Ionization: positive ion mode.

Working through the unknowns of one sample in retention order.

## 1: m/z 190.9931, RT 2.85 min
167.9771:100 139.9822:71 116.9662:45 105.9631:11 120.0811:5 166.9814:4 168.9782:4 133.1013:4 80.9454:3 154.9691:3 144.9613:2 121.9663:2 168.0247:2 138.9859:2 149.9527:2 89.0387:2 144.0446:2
Likely inorganic or metal-containing ion. (p = 0.80)

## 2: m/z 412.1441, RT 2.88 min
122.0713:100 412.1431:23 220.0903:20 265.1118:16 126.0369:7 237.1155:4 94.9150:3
By mass alone: 122.0713 C6H8N3+. Candidate ion formulas, none certain: C20H22N5O3S+, score 0.36. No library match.

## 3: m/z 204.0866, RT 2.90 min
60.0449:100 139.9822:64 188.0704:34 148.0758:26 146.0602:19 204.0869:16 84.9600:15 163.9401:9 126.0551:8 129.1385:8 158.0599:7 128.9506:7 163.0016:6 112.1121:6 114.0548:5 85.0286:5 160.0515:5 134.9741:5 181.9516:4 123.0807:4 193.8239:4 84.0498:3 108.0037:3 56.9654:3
Ion formula probably C8H14NO5+. This spectrum alone may not be enough to confirm it. Some main peaks are unassigned, so the spectrum may be mixed.

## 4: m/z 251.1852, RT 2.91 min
59.0496:100[C3H7O+] 117.0912:17[C6H13O2+] 57.0340:8[C3H5O+] 232.9285:8 228.9143:7 84.9598:4 191.0702:3 210.9516:3 200.9179:3 135.0805:2 233.1510:2 180.9019:2 246.9226:2
[M+H]+ of C12H26O5; best candidate, uncertain: Tetrapropylene glycol, CC(O)COC(C)COC(C)COC(C)CO. (p = 0.64).
Candidates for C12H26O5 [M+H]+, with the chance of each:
Tetrapropylene glycol, CC(O)COC(C)COC(C)COC(C)CO: 64%
CC(O)COC(C)COCC(C)OCC(C)O: 5%
something else: 31%

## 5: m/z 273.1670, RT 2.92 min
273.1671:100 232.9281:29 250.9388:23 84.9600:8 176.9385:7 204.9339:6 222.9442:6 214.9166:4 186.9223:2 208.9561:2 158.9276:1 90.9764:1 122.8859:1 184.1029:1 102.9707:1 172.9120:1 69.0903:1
Ion formula C12H26NaO5+; adduct and structure open. Another ion of the same compound would help confirm this.

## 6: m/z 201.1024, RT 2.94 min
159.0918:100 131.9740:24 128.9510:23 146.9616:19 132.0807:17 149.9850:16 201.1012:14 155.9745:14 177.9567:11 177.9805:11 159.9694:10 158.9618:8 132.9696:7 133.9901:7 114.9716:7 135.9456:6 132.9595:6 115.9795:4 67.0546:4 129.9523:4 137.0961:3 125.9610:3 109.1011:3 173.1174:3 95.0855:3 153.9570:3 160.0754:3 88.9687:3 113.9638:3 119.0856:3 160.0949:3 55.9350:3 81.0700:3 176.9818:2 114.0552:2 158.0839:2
Ion formula probably C12H13N2O+. May be an in-source fragment.

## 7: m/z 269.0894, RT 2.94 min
269.0896:100[C13H14N2NaO3+ (precursor)] 222.1611:36 170.0931:21[C10H13NNa+] 81.0701:18[C6H9+] 71.0858:8[C5H11+] 95.0855:8[C7H11+] 119.0857:7[C9H11+] 143.0487:6[C10H7O+] 65.9741:4 127.9078:4 92.0480:4[C4H7NNa+] 79.9151:4 52.9826:4 52.9502:4
Ion formula probably C13H14N2NaO3+. A better scan would help confirm this. (p = 0.73)

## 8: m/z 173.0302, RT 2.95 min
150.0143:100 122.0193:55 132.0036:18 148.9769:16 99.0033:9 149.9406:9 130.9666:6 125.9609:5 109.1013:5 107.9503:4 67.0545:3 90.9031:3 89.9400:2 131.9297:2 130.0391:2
Likely inorganic or metal-containing ion. A better scan would help confirm this. (p = 0.78)
